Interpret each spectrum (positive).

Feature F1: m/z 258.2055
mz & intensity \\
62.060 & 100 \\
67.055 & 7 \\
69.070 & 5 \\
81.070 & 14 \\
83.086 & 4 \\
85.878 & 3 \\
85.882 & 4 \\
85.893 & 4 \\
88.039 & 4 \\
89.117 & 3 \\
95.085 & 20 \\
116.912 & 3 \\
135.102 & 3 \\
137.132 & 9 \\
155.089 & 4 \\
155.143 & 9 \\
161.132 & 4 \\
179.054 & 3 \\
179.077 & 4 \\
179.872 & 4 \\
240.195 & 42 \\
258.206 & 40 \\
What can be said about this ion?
Tentatively the lipid NAE 12:1;O (C14H27NO3, [M+H]+). (p = 0.60). RT = 705 s.
Assigned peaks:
62.060: C2H8NO+ (loss of C12H20O2)
67.055: C5H7+ (loss of C9H21NO3)
69.070: C5H9+ (loss of C9H19NO3)
81.070: C6H9+ (loss of C8H19NO3)
83.086: C6H11+ (loss of C8H17NO3)
88.039: C3H6NO2+ (loss of C11H22O)
95.085: C7H11+ (loss of C7H17NO3)
137.132: C10H17+ (loss of C4H11NO3)
155.143: C10H19O+ (loss of C4H9NO2)
161.132: C12H17+ (loss of C2H11NO3)
240.195: C14H26NO2+ (loss of H2O)
258.206: C14H28NO3+ (precursor)

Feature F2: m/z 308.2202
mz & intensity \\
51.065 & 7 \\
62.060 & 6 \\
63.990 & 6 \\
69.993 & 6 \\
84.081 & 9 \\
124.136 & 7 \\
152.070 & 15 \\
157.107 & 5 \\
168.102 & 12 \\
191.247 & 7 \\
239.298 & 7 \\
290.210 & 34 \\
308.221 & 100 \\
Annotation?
Ion C18H30NO3+, likely [M+H]+ of C18H29NO3; structure open. This scan alone may not settle the call. (p = 0.78). RT = 706 s.
Assigned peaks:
62.060: C2H8NO+
69.993: C2NO2+
84.081: C5H10N+
152.070: C8H10NO2+ (loss of C10H20O)
168.102: C9H14NO2+ (loss of C9H16O)
290.210: C18H28NO2+ (loss of H2O)
308.221: C18H30NO3+ (precursor)

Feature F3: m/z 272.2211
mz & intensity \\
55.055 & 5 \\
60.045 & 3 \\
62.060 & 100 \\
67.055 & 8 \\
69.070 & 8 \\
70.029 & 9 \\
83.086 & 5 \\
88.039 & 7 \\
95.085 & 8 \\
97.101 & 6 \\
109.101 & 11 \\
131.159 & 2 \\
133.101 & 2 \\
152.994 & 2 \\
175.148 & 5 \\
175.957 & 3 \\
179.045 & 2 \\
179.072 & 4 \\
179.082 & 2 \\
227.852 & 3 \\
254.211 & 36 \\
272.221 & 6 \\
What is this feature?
Ion C15H30NO3+, likely [M+H]+ of C15H29NO3; structure open. (p = 0.84). RT = 707 s.
Candidates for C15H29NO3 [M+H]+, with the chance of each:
CC(=O)CCCCCCCCCCC(=O)NCCO (in silico), p=14%
other, p=86%
Assigned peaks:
55.055: C4H7+
62.060: C2H8NO+
67.055: C5H7+
69.070: C5H9+
70.029: C3H4NO+
83.086: C6H11+ (loss of C9H19NO3)
88.039: C3H6NO2+ (loss of C12H24O)
95.085: C7H11+ (loss of C8H19NO3)
97.101: C7H13+ (loss of C8H17NO3)
109.101: C8H13+ (loss of C7H17NO3)
175.148: C13H19+ (loss of C2H11NO3)
254.211: C15H28NO2+ (loss of H2O)
272.221: C15H30NO3+ (precursor)

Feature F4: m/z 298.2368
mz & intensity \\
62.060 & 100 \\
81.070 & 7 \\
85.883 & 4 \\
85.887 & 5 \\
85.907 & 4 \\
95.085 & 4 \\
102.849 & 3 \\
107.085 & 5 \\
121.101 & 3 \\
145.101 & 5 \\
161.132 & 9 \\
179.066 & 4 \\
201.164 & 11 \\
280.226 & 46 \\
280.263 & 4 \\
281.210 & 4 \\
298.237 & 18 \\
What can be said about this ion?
Tentatively the lipid NAE 15:2;O (C17H31NO3, [M+H]+). (p = 0.70). RT = 708 s.
Assigned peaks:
62.060: C2H8NO+
81.070: C6H9+
95.085: C7H11+
107.085: C8H11+ (loss of C9H21NO3)
145.101: C11H13+ (loss of C6H19NO3)
161.132: C12H17+ (loss of C5H15NO3)
201.164: C15H21+ (loss of C2H11NO3)
280.226: C17H30NO2+ (loss of H2O)
281.210: C17H29O3+ (loss of NH3)
298.237: C17H32NO3+ (precursor)

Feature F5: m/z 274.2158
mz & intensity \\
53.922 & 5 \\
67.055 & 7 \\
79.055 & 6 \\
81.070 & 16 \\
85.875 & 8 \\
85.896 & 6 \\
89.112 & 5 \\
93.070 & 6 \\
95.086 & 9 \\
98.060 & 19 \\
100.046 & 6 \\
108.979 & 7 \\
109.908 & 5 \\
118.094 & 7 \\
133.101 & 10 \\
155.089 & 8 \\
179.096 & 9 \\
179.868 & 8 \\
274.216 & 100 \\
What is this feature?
Ion formula probably C18H28NO+. RT = 710 s

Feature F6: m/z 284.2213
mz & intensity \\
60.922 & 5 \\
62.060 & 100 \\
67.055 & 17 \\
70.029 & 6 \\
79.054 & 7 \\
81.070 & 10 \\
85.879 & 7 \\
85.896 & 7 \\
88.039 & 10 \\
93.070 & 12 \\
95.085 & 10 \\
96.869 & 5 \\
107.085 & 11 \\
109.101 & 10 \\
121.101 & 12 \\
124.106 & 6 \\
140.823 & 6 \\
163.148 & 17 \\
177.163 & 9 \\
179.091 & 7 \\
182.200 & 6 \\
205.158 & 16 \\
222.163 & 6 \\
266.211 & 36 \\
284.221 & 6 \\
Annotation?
Ion C16H30NO3+, likely [M+H]+ of C16H29NO3; structure open. (p = 0.81). RT = 713 s.
Assigned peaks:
62.060: C2H8NO+
67.055: C5H7+
70.029: C3H4NO+
79.054: C6H7+
81.070: C6H9+
88.039: C3H6NO2+ (loss of C13H24O)
93.070: C7H9+ (loss of C9H21NO3)
95.085: C7H11+ (loss of C9H19NO3)
107.085: C8H11+ (loss of C8H19NO3)
109.101: C8H13+ (loss of C8H17NO3)
121.101: C9H13+ (loss of C7H17NO3)
163.148: C12H19+ (loss of C4H11NO3)
177.163: C13H21+ (loss of C3H9NO3)
205.158: C14H21O+ (loss of C2H9NO2)
266.211: C16H28NO2+ (loss of H2O)
284.221: C16H30NO3+ (precursor)

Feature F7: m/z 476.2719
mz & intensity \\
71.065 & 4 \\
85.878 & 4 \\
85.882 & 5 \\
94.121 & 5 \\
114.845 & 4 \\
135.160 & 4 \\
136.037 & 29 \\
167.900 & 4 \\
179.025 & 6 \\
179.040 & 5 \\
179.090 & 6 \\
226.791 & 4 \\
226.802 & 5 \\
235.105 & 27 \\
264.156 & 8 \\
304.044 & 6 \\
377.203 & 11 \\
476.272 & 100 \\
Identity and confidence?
Ion formula probably C23H39N3NaO6+. (p = 0.70). RT = 723 s.
Assigned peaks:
136.037: C5H7NNaO2+
235.105: C10H16N2NaO3+
264.156: C13H23NNaO3+
377.203: C18H30N2NaO5+ (loss of C5H9NO)
476.272: C23H39N3NaO6+ (precursor)

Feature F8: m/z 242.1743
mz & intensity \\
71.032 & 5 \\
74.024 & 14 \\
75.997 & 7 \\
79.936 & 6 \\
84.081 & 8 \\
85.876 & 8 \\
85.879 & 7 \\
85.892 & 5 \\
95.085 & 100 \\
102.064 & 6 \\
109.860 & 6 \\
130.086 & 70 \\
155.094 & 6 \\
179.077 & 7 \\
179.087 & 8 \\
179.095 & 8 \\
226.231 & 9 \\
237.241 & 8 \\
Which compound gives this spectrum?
Formula candidates: C13H24NO3+ 0.62. If right, neutral C13H23NO3, [M+H]+. Assuming C13H24NO3+: assigned ions: 130.086 C6H12NO2+, 95.085 C7H11+, 84.081 C5H10N+, 74.024 C2H4NO2+. RT = 725 s

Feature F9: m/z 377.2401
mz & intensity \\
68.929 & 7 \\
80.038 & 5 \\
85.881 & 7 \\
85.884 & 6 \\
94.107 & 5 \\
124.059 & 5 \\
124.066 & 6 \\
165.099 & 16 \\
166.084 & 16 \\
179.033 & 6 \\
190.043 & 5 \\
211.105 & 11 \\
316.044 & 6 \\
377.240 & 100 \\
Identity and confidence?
Ion formula probably C19H34N2NaO4+. (p = 0.70). RT = 738 s.
Assigned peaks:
124.059: C3H10NO4+
165.099: C7H14N2NaO+
166.084: C7H13NNaO2+
179.033: C9H7O4+ (loss of C10H27N2Na)
211.105: C8H16N2NaO3+ (loss of C11H18O)
377.240: C19H34N2NaO4+ (precursor)

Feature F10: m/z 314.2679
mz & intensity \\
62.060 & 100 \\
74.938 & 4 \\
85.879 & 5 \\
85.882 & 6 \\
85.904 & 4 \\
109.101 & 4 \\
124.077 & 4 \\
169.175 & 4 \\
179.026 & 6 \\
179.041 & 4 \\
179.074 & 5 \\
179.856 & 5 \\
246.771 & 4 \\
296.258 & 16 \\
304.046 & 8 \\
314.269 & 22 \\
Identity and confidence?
Ion C18H36NO3+, likely [M+H]+ of C18H35NO3; structure open. (p = 0.82). RT = 749 s.
Candidates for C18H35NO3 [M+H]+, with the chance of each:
CCCCCC(=O)CCCCCCCCCC(=O)NCCO (in silico), p=4%
N-(2-hydroxyethyl)-2-tridecan-2-yloxirane-2-carboxamide, CCCCCCCCCCCC(C)C1(C(=O)NCCO)CO1, p=4%
N-(2-hydroxyethyl)-2-tridecyloxirane-2-carboxamide, CCCCCCCCCCCCCC1(C(=O)NCCO)CO1, p=3%
other, p=89%
Assigned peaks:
62.060: C2H8NO+
109.101: C8H13+
296.258: C18H34NO2+ (loss of H2O)
314.269: C18H36NO3+ (precursor)

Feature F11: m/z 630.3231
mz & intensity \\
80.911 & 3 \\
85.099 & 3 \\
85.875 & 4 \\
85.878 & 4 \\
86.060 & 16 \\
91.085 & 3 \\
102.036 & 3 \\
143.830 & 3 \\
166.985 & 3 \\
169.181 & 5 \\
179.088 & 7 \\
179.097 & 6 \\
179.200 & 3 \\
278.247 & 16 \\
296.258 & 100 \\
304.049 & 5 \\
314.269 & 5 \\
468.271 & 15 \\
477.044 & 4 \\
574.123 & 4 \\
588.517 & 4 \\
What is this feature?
Neutral losses: C6H10O5 to 468.271. By mass alone: 86.060 C4H8NO+. RT = 749 s

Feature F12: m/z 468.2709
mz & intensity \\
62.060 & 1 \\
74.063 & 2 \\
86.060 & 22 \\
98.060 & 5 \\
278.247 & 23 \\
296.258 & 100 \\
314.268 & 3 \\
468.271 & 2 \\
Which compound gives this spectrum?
Formula candidates: C21H43NO8P+ 0.73. If right, neutral C21H42NO8P, [M+H]+. Assuming C21H43NO8P+: fragment formulas: 296.258 C18H34NO2+, 278.247 C18H32NO+, 98.060 C5H8NO+, 86.060 C4H8NO+. RT = 750 s

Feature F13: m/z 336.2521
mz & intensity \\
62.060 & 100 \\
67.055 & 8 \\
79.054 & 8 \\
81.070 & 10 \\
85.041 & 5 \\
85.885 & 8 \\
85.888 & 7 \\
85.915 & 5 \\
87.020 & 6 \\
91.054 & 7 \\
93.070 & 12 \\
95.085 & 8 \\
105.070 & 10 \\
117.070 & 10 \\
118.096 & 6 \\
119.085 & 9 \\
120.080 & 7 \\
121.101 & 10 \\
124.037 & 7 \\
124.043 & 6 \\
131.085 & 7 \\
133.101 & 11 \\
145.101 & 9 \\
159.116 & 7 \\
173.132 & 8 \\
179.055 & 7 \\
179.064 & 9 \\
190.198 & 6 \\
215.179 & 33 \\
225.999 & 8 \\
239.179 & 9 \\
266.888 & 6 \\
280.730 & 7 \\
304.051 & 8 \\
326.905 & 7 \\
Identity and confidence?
Ion C20H34NO3+, likely [M+H]+ of C20H33NO3; structure open. (p = 0.72). RT = 751 s.
Assigned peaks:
62.060: C2H8NO+
67.055: C5H7+
79.054: C6H7+
81.070: C6H9+
91.054: C7H7+
93.070: C7H9+
95.085: C7H11+
105.070: C8H9+
117.070: C9H9+
119.085: C9H11+
120.080: C8H10N+
121.101: C9H13+
131.085: C10H11+
133.101: C10H13+
145.101: C11H13+ (loss of C9H21NO3)
159.116: C12H15+ (loss of C8H19NO3)
173.132: C13H17+ (loss of C7H17NO3)
215.179: C16H23+ (loss of C4H11NO3)
239.179: C18H23+ (loss of C2H11NO3)

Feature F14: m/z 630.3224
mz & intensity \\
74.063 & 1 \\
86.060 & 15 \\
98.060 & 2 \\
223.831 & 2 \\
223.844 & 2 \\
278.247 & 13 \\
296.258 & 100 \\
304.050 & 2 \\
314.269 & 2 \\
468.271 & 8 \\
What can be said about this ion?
By mass alone: 86.060 C4H8NO+. Formula candidates: C27H53NO13P+ 0.21; C32H49NNaO10+ 0.09. RT = 752 s

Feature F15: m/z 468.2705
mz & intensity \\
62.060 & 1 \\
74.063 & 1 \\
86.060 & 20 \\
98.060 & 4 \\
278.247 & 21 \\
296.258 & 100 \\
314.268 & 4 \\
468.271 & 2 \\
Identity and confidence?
Formula candidates: C21H43NO8P+ 0.54. If right, neutral C21H42NO8P, [M+H]+. Assuming C21H43NO8P+: fragment formulas: 314.268 C18H36NO3+, 296.258 C18H34NO2+, 278.247 C18H32NO+, 98.060 C5H8NO+, 86.060 C4H8NO+. RT = 752 s

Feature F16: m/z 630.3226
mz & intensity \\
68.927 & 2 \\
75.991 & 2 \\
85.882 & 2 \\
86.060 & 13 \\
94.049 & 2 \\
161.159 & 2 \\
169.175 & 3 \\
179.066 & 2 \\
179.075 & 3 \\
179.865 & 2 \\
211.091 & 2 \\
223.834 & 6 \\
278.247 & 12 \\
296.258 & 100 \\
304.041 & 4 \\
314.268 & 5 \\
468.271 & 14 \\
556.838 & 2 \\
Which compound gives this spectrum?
Neutral losses: C6H10O5 to 468.271. By mass alone: 86.060 C4H8NO+. RT = 754 s

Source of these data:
Run type: pooled QC
Method: positive ionization, MS/MS, C18 HPLC-HRMS
Title: Comparative metabolomics with Metaboseek reveals functions of peroxisomal alpha-oxidation in C. elegans
Keywords: metabolomics, C. elegans, alpha-oxidation, beta-oxidation, peroxisome, comparative
